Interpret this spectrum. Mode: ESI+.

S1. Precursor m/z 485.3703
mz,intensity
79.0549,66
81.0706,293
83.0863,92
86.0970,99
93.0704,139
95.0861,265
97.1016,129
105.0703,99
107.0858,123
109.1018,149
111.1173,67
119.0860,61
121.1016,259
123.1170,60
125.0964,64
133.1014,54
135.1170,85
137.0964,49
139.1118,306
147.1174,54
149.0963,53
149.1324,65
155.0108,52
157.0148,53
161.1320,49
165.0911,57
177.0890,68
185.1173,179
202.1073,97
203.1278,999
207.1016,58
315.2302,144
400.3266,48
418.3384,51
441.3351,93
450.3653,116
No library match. Ranked ion formulas (unconfirmed): C25H49N4O5+ 0.12. Fragments with one fitting formula: 149.1324 C11H17+, 149.0963 C10H13O+, 147.1174 C11H15+, 139.1118 C9H15O+, 135.1170 C10H15+, 133.1014 C10H13+, 125.0964 C8H13O+, 123.1170 C9H15+, 121.1016 C9H13+, 119.0860 C9H11+, 111.1173 C8H15+, 109.1018 C8H13+, 107.0858 C8H11+, 105.0703 C8H9+, 97.1016 C7H13+, 95.0861 C7H11+, 93.0704 C7H9+, 86.0970 C5H12N+, 83.0863 C6H11+, 81.0706 C6H9+, 79.0549 C6H7+. Eluted at 626 s.

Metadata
Acquired on: Q Exactive
Preparation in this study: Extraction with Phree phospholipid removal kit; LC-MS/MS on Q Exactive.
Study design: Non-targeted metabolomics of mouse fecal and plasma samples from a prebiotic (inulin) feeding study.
Sample metadata: run type: pooled QC
Study: Plasma and Fecal Samples
